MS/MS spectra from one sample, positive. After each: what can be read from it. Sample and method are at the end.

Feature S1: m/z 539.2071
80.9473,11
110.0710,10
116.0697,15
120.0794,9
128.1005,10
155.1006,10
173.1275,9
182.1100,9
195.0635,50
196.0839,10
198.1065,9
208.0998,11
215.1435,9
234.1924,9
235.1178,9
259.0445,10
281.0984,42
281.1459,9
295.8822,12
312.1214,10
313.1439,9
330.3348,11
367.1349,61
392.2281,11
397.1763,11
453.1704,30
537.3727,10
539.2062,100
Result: Low-mass fragments fit 116.0697 C5H10NO2+. Formula candidates: C21H35N2O14+ (75% of fragment height). Observed at 364 s.

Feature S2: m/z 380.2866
84.0817,10 = C5H10N+
93.0486,12
104.8699,13
110.0715,100 = C5H8N3+
125.0080,12
125.0836,11
125.1348,10
129.1063,10
130.0653,12 = C9H8N+
136.0846,11
143.1198,11 = C7H15N2O+
156.0777,35 = C6H10N3O2+
161.0710,13 = C9H9N2O+
167.0847,12 = C13H11+
202.9960,10
212.1047,12 = C9H14N3O3+
224.0981,12
224.9977,14
252.1014,11
264.2047,11 = C15H26N3O+
277.1553,11
307.1476,10
322.1421,10
332.2125,10
343.2734,12
378.0833,16
378.2207,12
380.2885,26 = precursor
Result: Tentatively His-C15:0, CCCCCCCCCCCCCCC(=O)NC(Cc1ncc[nH]1)C(=O)O or a related isomer (C21H37N3O3, [M+H]+). A better scan would help confirm this. Observed at 356 s.
Candidates for C21H37N3O3 [M+H]+, with the chance of each: 10% His-C15:0, CCCCCCCCCCCCCCC(=O)NC(Cc1ncc[nH]1)C(=O)O | 90% something else

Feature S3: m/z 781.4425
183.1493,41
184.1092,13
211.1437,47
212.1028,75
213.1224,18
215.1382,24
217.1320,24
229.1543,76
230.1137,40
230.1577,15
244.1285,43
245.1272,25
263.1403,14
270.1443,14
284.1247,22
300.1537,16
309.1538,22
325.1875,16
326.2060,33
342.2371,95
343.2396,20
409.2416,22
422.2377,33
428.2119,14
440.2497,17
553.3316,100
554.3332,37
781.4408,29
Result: No annotation. Observed at 227 s.

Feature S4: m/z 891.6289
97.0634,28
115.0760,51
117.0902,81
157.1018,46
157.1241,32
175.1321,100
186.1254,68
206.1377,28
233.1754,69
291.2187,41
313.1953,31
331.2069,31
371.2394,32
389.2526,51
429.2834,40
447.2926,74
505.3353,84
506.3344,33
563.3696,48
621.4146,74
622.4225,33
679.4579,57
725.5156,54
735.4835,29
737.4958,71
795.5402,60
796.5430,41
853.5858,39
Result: Low-mass fragments fit 157.1241 C9H17O2+. Observed at 639 s.

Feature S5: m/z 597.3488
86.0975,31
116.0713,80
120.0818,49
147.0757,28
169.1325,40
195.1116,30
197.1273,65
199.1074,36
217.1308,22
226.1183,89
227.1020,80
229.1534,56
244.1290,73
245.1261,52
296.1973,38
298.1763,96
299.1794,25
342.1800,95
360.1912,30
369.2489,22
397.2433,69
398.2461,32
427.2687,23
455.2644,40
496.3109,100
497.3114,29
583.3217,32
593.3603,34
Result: Low-mass fragments fit 116.0713 C5H10NO2+, 86.0975 C5H12N+. Commonly read as 86.0975 (leucine or isoleucine immonium), though other structures fit. Observed at 255 s.

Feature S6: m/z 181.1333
80.0500,46 = C5H6N+
82.0671,13
86.0959,14 = C5H12N+
92.0542,14
93.0716,15 = C7H9+
94.0630,12
95.0549,18
97.9705,23
98.9866,15
100.0753,12 = C5H10NO+
103.0529,27 = C8H7+
106.0682,13
107.0462,18
107.0723,20
108.0444,100 = C6H6NO+
108.0826,22 = C7H10N+
109.0500,23
119.0655,13
120.0800,22 = C8H10N+
128.9366,13
136.0771,13 = C8H10NO+
136.1123,54 = C9H14N+
137.0715,20 = C7H9N2O+
137.1202,17
140.9641,18
146.0942,18
148.0314,12
152.0953,21
Result: Tentative composition C10H17N2O+. Observed at 120 s.

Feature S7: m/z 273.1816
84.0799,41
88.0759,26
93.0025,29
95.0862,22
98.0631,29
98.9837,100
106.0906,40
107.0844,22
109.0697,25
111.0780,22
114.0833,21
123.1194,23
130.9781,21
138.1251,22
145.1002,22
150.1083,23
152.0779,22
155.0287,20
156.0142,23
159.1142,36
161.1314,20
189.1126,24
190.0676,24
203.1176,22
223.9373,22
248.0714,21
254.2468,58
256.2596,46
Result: Low-mass fragments fit 95.0862 C7H11+, 88.0759 C4H10NO+, 84.0799 C5H10N+. Commonly read as 84.0799 (lysine or pipecolate immonium), though other structures fit. Observed at 337 s.

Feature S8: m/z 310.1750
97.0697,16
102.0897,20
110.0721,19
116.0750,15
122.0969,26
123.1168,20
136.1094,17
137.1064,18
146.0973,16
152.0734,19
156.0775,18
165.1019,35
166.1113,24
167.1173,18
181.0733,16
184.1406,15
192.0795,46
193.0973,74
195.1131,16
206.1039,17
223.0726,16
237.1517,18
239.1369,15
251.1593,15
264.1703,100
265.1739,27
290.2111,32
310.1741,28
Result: Precursor loses CH2O2 to 264.1703. Formula candidates: C15H24N3O4+ (81% of fragment height). Top candidate: [M+H]+ of C15H23N3O4. Under C15H24N3O4+: fragment formulas: 264.1703 C14H22N3O2+, 239.1369 C12H19N2O3+, 223.0726 C10H11N2O4+, 195.1131 C10H15N2O2+, 193.0973 C10H13N2O2+, 192.0795 C14H10N+, 167.1173 C9H15N2O+, 165.1019 C9H13N2O+, 156.0775 C6H10N3O2+, 146.0973 C10H12N+, 137.1064 C8H13N2+, 136.1094 C4H14N3O2+, 123.1168 C9H15+, 122.0969 C8H12N+, 110.0721 C5H8N3+, 102.0897 C5H12NO+. Observed at 299 s.

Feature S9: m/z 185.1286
84.0837,17
85.0409,20 = C3H5N2O+
86.0966,62 = C5H12N+
95.0283,10
95.0612,11 = C5H7N2+
95.0845,22 = C7H11+
97.9673,14
98.0732,12
98.0968,16 = C6H12N+
98.9551,11
100.0635,11
109.0826,15
112.1114,64 = C7H14N+
113.0337,100 = C4H5N2O2+
113.1134,11
114.0432,11
114.0935,27
115.0557,14
117.0581,30
125.0749,11
128.0567,51
138.0904,20 = C8H12NO+
139.1271,11
140.1072,26 = C8H14NO+
142.0826,13
148.0993,13
154.9672,10
185.1305,11 = precursor
Result: Tentative composition C9H17N2O2+. Observed at 136 s.

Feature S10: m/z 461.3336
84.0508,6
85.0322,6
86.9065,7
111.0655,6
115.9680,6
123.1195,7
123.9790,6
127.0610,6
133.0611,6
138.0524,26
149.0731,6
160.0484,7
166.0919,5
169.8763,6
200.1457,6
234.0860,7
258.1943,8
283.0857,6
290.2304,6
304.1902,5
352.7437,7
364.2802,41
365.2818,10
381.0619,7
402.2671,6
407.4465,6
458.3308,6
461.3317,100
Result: Composition C25H46N2NaO4+; not identified further. A better scan would help confirm this. Observed at 465 s.

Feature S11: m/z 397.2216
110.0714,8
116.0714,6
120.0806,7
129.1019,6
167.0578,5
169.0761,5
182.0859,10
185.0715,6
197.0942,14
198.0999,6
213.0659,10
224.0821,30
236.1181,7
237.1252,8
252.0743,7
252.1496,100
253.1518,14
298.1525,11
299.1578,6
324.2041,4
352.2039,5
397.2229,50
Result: Low-mass fragments fit 116.0714 C5H10NO2+. Formula candidates: C22H29N4O3+ (94% of fragment height). Observed at 257 s.

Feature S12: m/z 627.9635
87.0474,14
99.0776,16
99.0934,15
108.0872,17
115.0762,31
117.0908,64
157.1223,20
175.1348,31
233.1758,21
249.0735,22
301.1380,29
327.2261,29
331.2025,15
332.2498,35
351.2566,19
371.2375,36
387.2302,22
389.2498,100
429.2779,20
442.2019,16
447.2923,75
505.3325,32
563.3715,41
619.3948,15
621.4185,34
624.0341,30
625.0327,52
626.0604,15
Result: Low-mass fragments fit 99.0934 C5H11N2+. Observed at 512 s.

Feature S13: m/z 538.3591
169.1345,6 = C9H17N2O+
183.1492,32 = C10H19N2O+
184.1527,4
197.1279,6 = C10H17N2O2+
211.1440,51 = C11H19N2O2+
212.1471,7
215.1388,14 = C10H19N2O3+
229.1548,100 = C11H21N2O3+
230.1571,9
310.2115,13
328.2218,4
538.3585,9 = precursor
Result: Likely formula C27H47N5O6 ([M+H]+, ion C27H48N5O6+). A better scan would help confirm this. Observed at 223 s.

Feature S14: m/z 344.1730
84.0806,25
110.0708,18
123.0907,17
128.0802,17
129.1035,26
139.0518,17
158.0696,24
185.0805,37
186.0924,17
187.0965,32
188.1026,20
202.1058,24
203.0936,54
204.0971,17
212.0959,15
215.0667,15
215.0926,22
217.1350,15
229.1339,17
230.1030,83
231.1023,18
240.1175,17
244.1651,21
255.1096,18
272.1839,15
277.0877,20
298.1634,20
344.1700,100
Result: Low-mass fragments fit 84.0806 C5H10N+. Commonly read as 84.0806 (lysine or pipecolate immonium), though other structures fit. Formula candidates: C15H27N3O4P+ (87% of fragment height). Observed at 294 s.

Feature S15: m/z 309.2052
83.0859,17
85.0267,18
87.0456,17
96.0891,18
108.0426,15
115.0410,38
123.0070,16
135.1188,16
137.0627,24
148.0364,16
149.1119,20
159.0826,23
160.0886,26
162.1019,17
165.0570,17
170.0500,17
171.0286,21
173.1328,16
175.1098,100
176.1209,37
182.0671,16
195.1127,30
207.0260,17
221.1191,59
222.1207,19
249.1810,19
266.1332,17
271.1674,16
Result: Tentative composition C18H29O4+. A better scan would help confirm this. Some main peaks are unassigned, so the spectrum may be mixed. Observed at 401 s.

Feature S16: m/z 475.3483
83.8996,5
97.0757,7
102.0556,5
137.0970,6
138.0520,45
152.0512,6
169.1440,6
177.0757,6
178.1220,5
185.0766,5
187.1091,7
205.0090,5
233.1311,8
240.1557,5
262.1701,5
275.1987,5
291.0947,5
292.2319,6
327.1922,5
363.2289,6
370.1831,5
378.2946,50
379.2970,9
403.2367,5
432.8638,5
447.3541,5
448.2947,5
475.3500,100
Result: Precursor loses CO to 447.3541. Low-mass fragments fit 102.0556 C4H8NO2+. Observed at 478 s.

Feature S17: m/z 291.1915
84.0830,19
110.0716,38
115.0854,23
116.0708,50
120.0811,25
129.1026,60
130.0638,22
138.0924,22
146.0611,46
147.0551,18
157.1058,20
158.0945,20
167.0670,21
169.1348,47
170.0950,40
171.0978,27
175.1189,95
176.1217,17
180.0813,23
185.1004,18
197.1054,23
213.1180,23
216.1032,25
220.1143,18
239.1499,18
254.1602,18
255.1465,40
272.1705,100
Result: Formula candidates: C13H27N2O5+ (80% of fragment height). Top candidate: [M+H]+ of C13H26N2O5. Under C13H27N2O5+: main product ions: 169.1348 C9H17N2O+, 167.0670 C4H11N2O5+, 147.0551 C8H7N2O+, 146.0611 C9H8NO+, 138.0924 C8H12NO+, 130.0638 C9H8N+, 129.1026 C6H13N2O+, 120.0811 C8H10N+, 116.0708 C5H10NO2+, 115.0854 C5H11N2O+. Observed at 160 s.

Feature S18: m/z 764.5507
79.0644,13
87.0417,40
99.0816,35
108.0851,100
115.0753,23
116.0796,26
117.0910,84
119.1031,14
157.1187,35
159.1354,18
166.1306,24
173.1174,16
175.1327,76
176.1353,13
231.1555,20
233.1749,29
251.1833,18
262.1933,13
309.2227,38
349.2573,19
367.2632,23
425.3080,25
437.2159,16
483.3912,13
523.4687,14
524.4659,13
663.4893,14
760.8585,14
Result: No confident match or formula. Observed at 579 s.

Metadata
Source given for the study: environmental samples
Mass spectrometer: maXis
Preparation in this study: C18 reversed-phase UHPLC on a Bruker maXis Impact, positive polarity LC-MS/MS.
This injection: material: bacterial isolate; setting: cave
Study: Cave Bacteria Metabolic Profiling
Tags: Cave Bacteria
